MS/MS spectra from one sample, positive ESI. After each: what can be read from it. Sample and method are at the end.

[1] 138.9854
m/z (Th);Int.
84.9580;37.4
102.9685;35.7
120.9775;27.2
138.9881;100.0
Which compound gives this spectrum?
Likely inorganic or metal-containing ion. This scan alone may not settle the call. Estimated probability 0.74. RT 4.0 min.

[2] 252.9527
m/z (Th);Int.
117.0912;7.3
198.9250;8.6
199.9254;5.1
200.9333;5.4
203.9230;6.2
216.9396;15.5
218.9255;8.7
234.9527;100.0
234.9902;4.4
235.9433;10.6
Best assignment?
Likely inorganic or metal-containing ion. Estimated probability 0.80. RT 1.5 min.

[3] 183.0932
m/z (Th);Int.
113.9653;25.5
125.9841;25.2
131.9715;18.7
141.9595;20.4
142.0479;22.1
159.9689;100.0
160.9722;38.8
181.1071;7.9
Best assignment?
Likely inorganic or metal-containing ion. This scan alone may not settle the call. Estimated probability 0.72. RT 1.4 min.

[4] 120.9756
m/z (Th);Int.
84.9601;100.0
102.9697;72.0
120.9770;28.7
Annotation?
Likely inorganic or metal-containing ion. This scan alone may not settle the call. Estimated probability 0.76. RT 3.8 min.

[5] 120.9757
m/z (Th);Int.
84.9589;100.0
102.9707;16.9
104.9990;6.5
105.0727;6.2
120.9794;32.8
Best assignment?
Likely inorganic or metal-containing ion. This scan alone may not settle the call. Estimated probability 0.78. RT 2.2 min.

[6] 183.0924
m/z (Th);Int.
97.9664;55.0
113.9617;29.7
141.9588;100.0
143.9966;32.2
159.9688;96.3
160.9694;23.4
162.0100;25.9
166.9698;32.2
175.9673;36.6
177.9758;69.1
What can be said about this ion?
Likely inorganic or metal-containing ion. Estimated probability 0.80. RT 1.3 min.

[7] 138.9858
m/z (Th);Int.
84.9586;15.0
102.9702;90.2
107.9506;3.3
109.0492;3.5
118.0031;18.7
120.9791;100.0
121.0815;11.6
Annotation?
Likely inorganic or metal-containing ion. This scan alone may not settle the call. Estimated probability 0.77. RT 0.8 min.

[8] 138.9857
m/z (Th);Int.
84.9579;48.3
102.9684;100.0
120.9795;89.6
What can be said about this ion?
Likely inorganic or metal-containing ion. This scan alone may not settle the call. Estimated probability 0.73. RT 4.0 min.

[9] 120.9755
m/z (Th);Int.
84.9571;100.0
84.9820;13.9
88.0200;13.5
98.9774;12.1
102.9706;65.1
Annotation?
Likely inorganic or metal-containing ion. This scan alone may not settle the call. Estimated probability 0.63. RT 1.0 min.

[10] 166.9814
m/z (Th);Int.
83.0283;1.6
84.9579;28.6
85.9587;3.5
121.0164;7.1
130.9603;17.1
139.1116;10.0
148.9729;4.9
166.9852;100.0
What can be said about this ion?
Likely inorganic or metal-containing ion. This scan alone may not settle the call. Estimated probability 0.75. RT 1.0 min.

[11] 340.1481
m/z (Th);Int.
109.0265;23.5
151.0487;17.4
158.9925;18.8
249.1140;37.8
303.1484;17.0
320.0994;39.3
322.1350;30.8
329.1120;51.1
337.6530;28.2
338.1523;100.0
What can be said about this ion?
Precursor loses H2O to 322.1350. RT 2.7 min.

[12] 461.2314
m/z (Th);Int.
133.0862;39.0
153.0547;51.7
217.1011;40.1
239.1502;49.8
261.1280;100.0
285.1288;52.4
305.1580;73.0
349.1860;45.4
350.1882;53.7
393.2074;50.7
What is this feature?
Not annotated. RT 3.1 min.

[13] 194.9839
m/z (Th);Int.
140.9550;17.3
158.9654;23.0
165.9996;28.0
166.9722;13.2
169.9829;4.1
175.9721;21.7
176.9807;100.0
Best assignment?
Likely inorganic or metal-containing ion. Estimated probability 0.80. RT 1.7 min.

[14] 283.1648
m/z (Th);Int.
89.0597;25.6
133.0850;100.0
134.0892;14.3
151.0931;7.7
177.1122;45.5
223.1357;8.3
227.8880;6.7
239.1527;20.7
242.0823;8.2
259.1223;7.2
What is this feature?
Small ions: 89.0597 C4H9O2+. Often a marker: 89.0597 (polyethylene glycol unit); isomers are possible. Ranked ion formulas (unconfirmed): C14H23N2O4+ 0.34. RT 2.1 min.

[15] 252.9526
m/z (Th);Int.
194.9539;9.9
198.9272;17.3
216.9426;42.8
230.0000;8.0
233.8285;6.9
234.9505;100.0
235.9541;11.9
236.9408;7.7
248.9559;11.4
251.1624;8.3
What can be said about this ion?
Likely inorganic or metal-containing ion. Estimated probability 0.80. RT 1.6 min.

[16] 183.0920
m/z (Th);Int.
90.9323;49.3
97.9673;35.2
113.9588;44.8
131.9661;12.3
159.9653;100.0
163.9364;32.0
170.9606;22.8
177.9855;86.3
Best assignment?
Likely inorganic or metal-containing ion. This scan alone may not settle the call. Estimated probability 0.78. RT 1.4 min.

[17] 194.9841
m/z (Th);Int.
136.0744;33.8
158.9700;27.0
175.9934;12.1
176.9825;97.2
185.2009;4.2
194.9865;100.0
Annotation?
Likely inorganic or metal-containing ion. Estimated probability 0.80. RT 1.5 min.

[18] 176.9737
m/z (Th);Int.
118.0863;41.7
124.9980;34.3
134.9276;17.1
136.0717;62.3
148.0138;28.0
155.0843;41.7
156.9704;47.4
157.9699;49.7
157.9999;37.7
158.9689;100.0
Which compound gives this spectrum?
Precursor loses C3H6 to 134.9276. RT 1.4 min.

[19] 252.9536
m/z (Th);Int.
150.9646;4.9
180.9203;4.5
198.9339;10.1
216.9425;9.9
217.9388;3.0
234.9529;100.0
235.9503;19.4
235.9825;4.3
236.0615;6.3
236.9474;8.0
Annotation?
Likely inorganic or metal-containing ion. Estimated probability 0.80. RT 1.6 min.

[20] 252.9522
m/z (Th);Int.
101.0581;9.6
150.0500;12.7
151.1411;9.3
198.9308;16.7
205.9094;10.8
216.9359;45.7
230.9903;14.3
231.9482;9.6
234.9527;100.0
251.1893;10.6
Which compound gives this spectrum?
Likely inorganic or metal-containing ion. Estimated probability 0.80. RT 1.7 min.

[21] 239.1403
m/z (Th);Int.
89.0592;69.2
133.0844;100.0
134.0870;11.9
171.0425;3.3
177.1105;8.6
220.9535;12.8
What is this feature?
Small ions: 89.0592 C4H9O2+. Often a marker: 89.0592 (polyethylene glycol unit); isomers are possible. Ranked ion formulas (unconfirmed): C10H24O4P+ 0.30; C12H19N2O3+ 0.10. RT 1.8 min.

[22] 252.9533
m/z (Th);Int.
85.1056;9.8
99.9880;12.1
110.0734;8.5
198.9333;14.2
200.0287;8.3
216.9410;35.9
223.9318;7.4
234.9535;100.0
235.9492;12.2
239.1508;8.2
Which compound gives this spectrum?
Likely inorganic or metal-containing ion. Estimated probability 0.80. RT 1.7 min.

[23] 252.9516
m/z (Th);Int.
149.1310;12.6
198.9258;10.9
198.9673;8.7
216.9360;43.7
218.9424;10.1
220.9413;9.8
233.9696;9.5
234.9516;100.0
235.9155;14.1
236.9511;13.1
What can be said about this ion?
Likely inorganic or metal-containing ion. Estimated probability 0.80. RT 0.8 min.

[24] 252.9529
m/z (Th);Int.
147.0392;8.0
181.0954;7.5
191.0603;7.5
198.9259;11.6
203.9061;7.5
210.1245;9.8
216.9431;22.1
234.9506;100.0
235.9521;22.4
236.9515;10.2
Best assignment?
Likely inorganic or metal-containing ion. Estimated probability 0.80. RT 2.0 min.

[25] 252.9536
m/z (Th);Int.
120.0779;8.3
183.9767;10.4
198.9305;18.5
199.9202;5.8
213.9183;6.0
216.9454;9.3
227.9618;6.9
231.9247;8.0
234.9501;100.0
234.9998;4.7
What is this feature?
Likely inorganic or metal-containing ion. Estimated probability 0.80. RT 1.0 min.

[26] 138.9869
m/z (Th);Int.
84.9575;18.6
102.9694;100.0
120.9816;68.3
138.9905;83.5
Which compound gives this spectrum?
Likely inorganic or metal-containing ion. This scan alone may not settle the call. Estimated probability 0.73. RT 1.6 min.

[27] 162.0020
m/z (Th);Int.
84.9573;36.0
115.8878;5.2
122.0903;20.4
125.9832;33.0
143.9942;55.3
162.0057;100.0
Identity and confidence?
Likely inorganic or metal-containing ion. This scan alone may not settle the call. Estimated probability 0.72. RT 1.8 min.

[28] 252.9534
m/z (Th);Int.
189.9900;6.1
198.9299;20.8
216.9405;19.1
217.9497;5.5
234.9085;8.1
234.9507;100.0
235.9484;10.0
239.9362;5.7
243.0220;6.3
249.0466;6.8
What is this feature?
Likely inorganic or metal-containing ion. Estimated probability 0.80. RT 1.0 min.

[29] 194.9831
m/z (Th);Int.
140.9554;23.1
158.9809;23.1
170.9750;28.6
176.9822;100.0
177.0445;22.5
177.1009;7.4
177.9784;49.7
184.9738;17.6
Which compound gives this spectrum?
Likely inorganic or metal-containing ion. This scan alone may not settle the call. Estimated probability 0.77. RT 1.9 min.

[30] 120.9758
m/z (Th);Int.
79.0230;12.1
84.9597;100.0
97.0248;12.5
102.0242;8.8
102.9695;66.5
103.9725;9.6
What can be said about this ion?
Likely inorganic or metal-containing ion. This scan alone may not settle the call. Estimated probability 0.78. RT 1.5 min.

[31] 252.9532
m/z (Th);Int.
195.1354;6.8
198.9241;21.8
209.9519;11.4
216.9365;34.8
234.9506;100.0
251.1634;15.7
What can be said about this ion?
Likely inorganic or metal-containing ion. Estimated probability 0.80. RT 4.0 min.

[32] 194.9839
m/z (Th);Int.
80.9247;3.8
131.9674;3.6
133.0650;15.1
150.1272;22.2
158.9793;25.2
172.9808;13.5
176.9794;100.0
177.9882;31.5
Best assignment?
Likely inorganic or metal-containing ion. This scan alone may not settle the call. Estimated probability 0.78. RT 1.9 min.

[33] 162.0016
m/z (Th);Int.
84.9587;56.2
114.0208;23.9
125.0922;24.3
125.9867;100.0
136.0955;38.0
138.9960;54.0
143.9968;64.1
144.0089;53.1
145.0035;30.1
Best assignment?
Likely inorganic or metal-containing ion. This scan alone may not settle the call. Estimated probability 0.76. RT 1.7 min.

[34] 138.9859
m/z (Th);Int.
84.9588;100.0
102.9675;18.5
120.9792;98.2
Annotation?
Likely inorganic or metal-containing ion. This scan alone may not settle the call. Estimated probability 0.76. RT 4.0 min.

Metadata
Organism or sample type: Homo sapiens
Mass spectrometer: maXis
Study design: Skin swabs from healthy women were analysed by LC-MS/MS to study chemical changes on facial skin relevant to a beauty product. Samples come from several skin sites (A and B series, sites 01-03) across panelists and plates, with blanks and a reference personal care product.
Run details: extract: ethanol-water 1:1; method: C18 reverse phase, ESI positive, maXis; clinical group: healthy; material: facial skin swab
Study: Shiseido skin samples
